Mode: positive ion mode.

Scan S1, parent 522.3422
487.3042;139 C29H43O6+ loss of H2O + NH3|441.2627;241 C27H37O5+ loss of C2H11NO2|355.1899;35|287.2000;36|263.1633;30|218.1300;999 C14H18O2+•|217.1222;222 C14H17O2+|181.1220;148 C11H17O2+|155.0700;36
ID: C29H48NO7+; most likely C29H44O7 as [M+NH4]+. No structure assigned. A better scan would help confirm this. tR 10.8 min.

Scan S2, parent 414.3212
397.2948;94 C23H41O5+ loss of NH3|291.2311;76|271.1534;999 C14H23O5+|247.2047;53|239.1278;63|227.1269;31|209.1166;109 C12H17O3+|207.1011;45 C12H15O3+|183.1020;44 C10H15O3+|177.1122;72|165.0908;435 C10H13O2+|149.0959;32|147.0803;63 C10H11O+|133.0858;261|121.0647;613 C8H9O+|109.1012;41 C8H13+|95.0855;33|93.0698;75 C7H9+|89.0596;483|85.1012;203 C6H13+
ID: C23H44NO5+; most likely C23H40O5 as [M+NH4]+. No structure assigned. tR 10.7 min.
Structure candidates for C23H40O5 [M+NH4]+, most likely first: CCCCCCC(C)(C)c1ccc(OCCOCCOCCOCCO)cc1: 30% | none of these: 70%

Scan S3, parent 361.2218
343.2628;265|343.2244;213|325.2510;214|320.2253;276|233.1534;211 C15H21O2+|185.1315;266 C14H17+|185.0806;454 C9H13O4+|173.1321;789 C13H17+|171.1165;264 C13H15+|159.1166;218 C12H15+|157.1010;331 C12H13+|149.0232;205 C8H5O3+|145.1008;318|135.0803;216 C9H11O+|133.1010;326|131.0851;215 C10H11+|129.0179;999 C5H5O4+|123.1165;212 C9H15+|121.1009;310|119.0853;291 C9H11+|109.1010;489 C8H13+|107.0852;391 C8H11+|105.0694;241 C8H9+|97.1010;296 C7H13+|95.0854;458 C7H11+|93.0697;237 C7H9+|91.0540;194 C7H7+|81.0699;381 C6H9+
ID: Tentatively Tributyl citrate, CCCCOC(=O)CC(O)(CC(=O)OCCCC)C(=O)OCCCC or a related isomer (C18H32O7, [M+H]+). A better scan would help confirm this. tR 10.5 min.

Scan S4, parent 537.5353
537.5343;66 precursor|299.3049;202 C18H39N2O+|282.2785;999 C18H36NO+|281.2945;296 C18H37N2+
ID: Likely N-[2-(hexadecanoylamino)ethyl]hexadecanamide, CCCCCCCCCCCCCCCC(=O)NCCNC(=O)CCCCCCCCCCCCCCC or a close isomer (C34H68N2O2, [M+H]+). Class: Fatty Acyls. tR 10.7 min.
Structure candidates for C34H68N2O2 [M+H]+, most likely first: N-[2-(hexadecanoylamino)ethyl]hexadecanamide, CCCCCCCCCCCCCCCC(=O)NCCNC(=O)CCCCCCCCCCCCCCC: 72% | 2-hexyl-N-[2-(2-hexyldecanoylamino)ethyl]decanamide, CCCCCCCCC(CCCCCC)C(=O)NCCNC(=O)C(CCCCCC)CCCCCCCC: 4% | none of these: 24%

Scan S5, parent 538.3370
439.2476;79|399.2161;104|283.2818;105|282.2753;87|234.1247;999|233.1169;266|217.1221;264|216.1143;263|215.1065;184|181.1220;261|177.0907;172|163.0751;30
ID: Formula candidates: C29H48NO8+ (78% of fragment height). Assuming C29H48NO8+: fragment formulas: 439.2476 C27H35O5+, 233.1169 C14H17O3+, 217.1221 C14H17O2+, 215.1065 C14H15O2+, 181.1220 C11H17O2+, 177.0907 C11H13O2+. tR 10.7 min.

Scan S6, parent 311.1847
311.1842;62 precursor|293.1738;74 C17H25O4+ loss of H2O|255.1221;164 C13H19O5+ loss of C4H8|237.1117;840 C13H17O4+ loss of C4H10O|209.1169;999 C12H17O3+|191.1063;45 C12H15O2+|181.0492;45 C9H9O4+|153.0544;86 C8H9O3+|111.0438;41 C6H7O2+
ID: Tentative composition C17H27O5+. tR 10.7 min.

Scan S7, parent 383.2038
383.2084;247|365.2689;195|347.2576;453|279.1946;999 C17H27O3+|241.1427;267 C13H21O4+|223.1320;128 C13H19O3+|205.1219;568 C13H17O2+|195.1377;79 C12H19O2+|187.1113;169 C13H15O+|177.1270;128 C12H17O+|163.1113;122 C11H15O+|161.1322;157 C12H17+|159.1167;107 C12H15+|151.1115;108 C10H15O+|145.1009;156|135.1164;129 C10H15+|133.1010;67|123.1163;103 C9H15+|121.1009;161|109.1010;479 C8H13+|109.0646;166 C7H9O+|107.0853;92 C8H11+|105.0696;93 C8H9+|97.0647;82 C6H9O+|95.0853;160 C7H11+|93.0697;78 C7H9+|83.0491;380 C5H7O+|81.0698;150 C6H9+
ID: Tentatively Tributyl citrate, CCCCOC(=O)CC(O)(CC(=O)OCCCC)C(=O)OCCCC or a related isomer (C18H32O7, [M+Na]+). Another ion of the same compound would help confirm this. tR 10.5 min.

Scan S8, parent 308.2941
308.2934;258 precursor|291.2667;483 C20H35O+ loss of NH3|273.2571;363 C20H33+ loss of H2O + NH3|267.2311;366|249.2210;155 C17H29O+ loss of C3H9N|175.1477;216|161.1325;250 C12H17+|151.0965;293|147.1162;243 C11H15+|135.1164;285 C10H15+|133.1010;305|123.1166;305 C9H15+|123.0802;232 C8H11O+|121.1009;448|119.0854;319 C9H11+|114.0910;167 C6H12NO+|111.0803;212 C7H11O+|109.1009;985 C8H13+|107.0853;334 C8H11+|105.0697;227 C8H9+|97.1011;353 C7H13+|95.0853;999 C7H11+|93.0697;235 C7H9+|89.0597;272|85.1012;218 C6H13+|85.0647;217 C5H9O+|83.0854;431 C6H11+|81.0699;766 C6H9+
ID: C20H38NO+; most likely C20H37NO as [M+H]+. No structure assigned. tR 10.5 min.

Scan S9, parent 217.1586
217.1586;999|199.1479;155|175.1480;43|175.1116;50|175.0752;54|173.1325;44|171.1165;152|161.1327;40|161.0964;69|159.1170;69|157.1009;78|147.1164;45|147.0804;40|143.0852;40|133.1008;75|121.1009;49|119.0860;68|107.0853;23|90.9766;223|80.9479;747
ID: Composition C15H21O+; not identified further. tR 10.6 min.

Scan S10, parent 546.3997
529.3733;214 C29H53O8+ loss of NH3|403.2320;231 C20H35O8+|359.2060;38|335.2583;93|291.2311;405 C19H31O2+|247.2052;258 C17H27O+|221.1383;43|209.1166;128 C12H17O3+|191.1068;42 C12H15O2+|177.1120;242|165.0909;261 C10H13O2+|163.1114;78 C11H15O+|149.0960;82 C10H13O+|147.0803;123 C10H11O+|135.0804;78 C9H11O+|133.0857;758|131.0704;49 C6H11O3+|121.0646;405 C8H9O+|119.0855;40|109.1008;43 C8H13+|107.0853;48 C8H11+|95.0854;41 C7H11+|95.0491;36|93.0700;52 C7H9+|91.0541;38|89.0596;999|87.0440;97 C4H7O2+|85.1012;217 C6H13+
ID: Tentatively CCCCCCCCCc1ccc(OCCOCCOCCOCCOCCOCCOCCO)cc1 or a related isomer (C29H52O8, [M+NH4]+). Class: Benzene and substituted derivatives. tR 10.7 min.
Structure candidates for C29H52O8 [M+NH4]+, most likely first: CCCCCCCCCc1ccc(OCCOCCOCCOCCOCCOCCOCCO)cc1: 22% | CCCCCCC(C)(C)c1ccc(OCCOCCOCCOCCOCCOCCOCCO)cc1: 18% | none of these: 60%

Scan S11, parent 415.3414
383.2185;743|379.3223;655|303.0832;792|263.2364;286|245.2253;264|191.1062;269 C12H15O2+|188.1195;448 C13H16O+•|173.1319;258 C13H17+|161.1324;251 C12H17+|159.1165;376 C12H15+|155.0677;318|149.1323;274 C11H17+|147.1165;413 C11H15+|145.1009;290|135.0804;295 C9H11O+|133.1008;586|123.1167;418 C9H15+|121.1009;522|119.0852;484 C9H11+|109.1012;760 C8H13+|107.0854;617 C8H11+|105.0699;369 C8H9+|99.0803;717 C6H11O+|95.0854;799 C7H11+|93.0696;338 C7H9+|85.0647;262 C5H9O+|83.0857;369 C6H11+|81.0700;999 C6H9+
ID: C24H47O5+; most likely C24H46O5 as [M+H]+. No structure assigned. Class: Fatty Acyls. A better scan would help confirm this. tR 10.6 min.
Structure candidates for C24H46O5 [M+H]+, most likely first: 2,2-bis(hydroxymethyl)butyl (Z)-12-hydroxyoctadec-9-enoate, CCCCCCC(O)CC=CCCCCCCCC(=O)OCC(CC)(CO)CO: 36% | none of these: 64%

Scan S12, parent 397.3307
379.3194;999 C24H43O3+ loss of H2O|263.2362;341 C18H31O+|245.2258;347|175.1477;117 C13H19+|163.1478;102 C12H19+|161.1323;157 C12H17+|149.1323;104 C11H17+|147.1165;131 C11H15+|135.1165;114 C10H15+|135.1012;154 C6H15O3+|133.1010;166|123.1165;176 C9H15+|121.1009;181|119.0853;118 C9H11+|117.0907;300 C6H13O2+|111.1166;69 C8H15+|109.1010;329 C8H13+|107.0853;141 C8H11+|105.0697;79 C8H9+|99.0802;759 C6H11O+|97.1010;195 C7H13+|97.0646;72 C6H9O+|95.0853;481 C7H11+|93.0697;125 C7H9+|91.0541;78 C7H7+|83.0854;180 C6H11+|81.0699;886 C6H9+|79.0542;144 C6H7+
ID: Probably MG 21:2, C24H44O4, as [M+H]+. tR 10.5 min.

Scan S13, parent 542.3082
542.3075;138 precursor|480.3078;999 C28H43NNaO4+ loss of CH2O3|456.3062;122 C26H43NNaO4+ loss of C3H2O3|330.2030;73 C18H29NNaO3+|199.1681;72 C12H23O2+|121.1008;38|117.0908;34|109.1011;40|93.0697;42 C7H9+|81.0699;43 C6H9+
ID: Tentative composition C29H45NNaO7+. tR 10.8 min.

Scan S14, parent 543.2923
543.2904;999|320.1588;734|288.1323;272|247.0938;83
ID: Tentative composition C26H48KO9+. Another ion of the same compound would help confirm this. tR 10.7 min.

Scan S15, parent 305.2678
151.0963;313 C6H15O4+|133.0857;192|107.0701;59 C4H11O3+|89.0596;999|85.1012;205 C6H13+
ID: Likely 2-[2-(2-undecoxyethoxy)ethoxy]ethanol, CCCCCCCCCCCOCCOCCOCCO or a close isomer (C17H36O4, [M+H]+). Class: Organooxygen compounds. tR 10.6 min.
Structure candidates for C17H36O4 [M+H]+, most likely first: 2-[2-(2-undecoxyethoxy)ethoxy]ethanol, CCCCCCCCCCCOCCOCCOCCO: 71% | 2-[2-[2-(8-methyldecoxy)ethoxy]ethoxy]ethanol, CCC(C)CCCCCCCOCCOCCOCCO: 3% | none of these: 26%

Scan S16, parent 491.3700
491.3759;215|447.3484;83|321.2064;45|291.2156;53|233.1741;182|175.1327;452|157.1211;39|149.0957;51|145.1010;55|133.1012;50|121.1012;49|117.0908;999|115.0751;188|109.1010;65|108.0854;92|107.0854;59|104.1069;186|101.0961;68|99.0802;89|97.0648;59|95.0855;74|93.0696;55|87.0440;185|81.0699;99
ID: By mass alone: 149.0957 C10H13O+, 117.0908 C6H13O2+, 115.0751 C6H11O2+, 109.1010 C8H13+, 107.0854 C8H11+, 104.1069 C5H14NO+, 101.0961 C6H13O+, 99.0802 C6H11O+, 97.0648 C6H9O+, 95.0855 C7H11+, 93.0696 C7H9+, 87.0440 C4H7O2+, 81.0699 C6H9+. Often a marker: 104.1069 (choline); isomers are possible. tR 10.7 min.

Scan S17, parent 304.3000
304.2989;999 precursor|286.2224;6|220.1770;7|202.1660;6|136.0754;110|96.0885;8|95.0853;16 C7H11+|94.0651;11 C6H8N+|91.0540;11 C7H7+|85.1010;9 C6H13+|80.0495;200 C5H6N+
ID: Likely Cetylpyridinium, CCCCCCCCCCCCCCCC[n+]1ccccc1 or a close isomer (C21H38N, [M]+). tR 10.8 min.
Structure candidates for C21H38N [M]+, most likely first: Cetylpyridinium, CCCCCCCCCCCCCCCC[n+]1ccccc1: 82% | none of these: 18%

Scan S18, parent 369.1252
351.2321;418|324.3255;999|209.1328;181 C16H17+|163.1120;171 C11H15O+|159.1168;212 C12H15+|149.0967;175 C10H13O+|147.1165;224 C11H15+|145.1012;383|143.0852;193 C11H11+|135.1167;219 C10H15+|133.1010;394|125.0960;233 C8H13O+|123.1165;232 C9H15+|123.0803;197 C8H11O+|121.1009;599|119.0853;536 C9H11+|109.1009;578 C8H13+|107.0851;621 C8H11+|105.0697;467 C8H9+|97.1012;200 C7H13+|95.0853;721 C7H11+|95.0488;208 C6H7O+|93.0698;466 C7H9+|91.0541;169 C7H7+|85.0649;174 C5H9O+|83.0855;382 C6H11+|81.0700;470 C6H9+|79.0543;180 C6H7+
ID: Tentative composition C21H22O4P+. A better scan would help confirm this. tR 10.8 min.
Structure candidates for C21H21O4P [M+H]+, most likely first: Tri-o-tolyl phosphate, Cc1ccccc1OP(=O)(Oc1ccccc1C)Oc1ccccc1C: 26% | Tris(4-methylphenyl) phosphate, Cc1ccc(OP(=O)(Oc2ccc(C)cc2)Oc2ccc(C)cc2)cc1: 21% | Tri-m-Tolyl Phosphate, Cc1cccc(OP(=O)(Oc2cccc(C)c2)Oc2cccc(C)c2)c1: 7% | none of these: 46%

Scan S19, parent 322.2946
305.2677;246 C17H37O4+ loss of NH3|151.0963;709 C6H15O4+|133.0857;308|107.0701;62 C4H11O3+|89.0596;999|85.1011;205 C6H13+
ID: Tentatively 2-[2-(2-undecoxyethoxy)ethoxy]ethanol, CCCCCCCCCCCOCCOCCOCCO or a related isomer (C17H36O4, [M+NH4]+). Class: Organooxygen compounds. tR 10.6 min.
Structure candidates for C17H36O4 [M+NH4]+, most likely first: 2-[2-(2-undecoxyethoxy)ethoxy]ethanol, CCCCCCCCCCCOCCOCCOCCO: 69% | 2-[2-[2-(9-methyldecoxy)ethoxy]ethoxy]ethanol, CC(C)CCCCCCCCOCCOCCOCCO: 7% | none of these: 24%
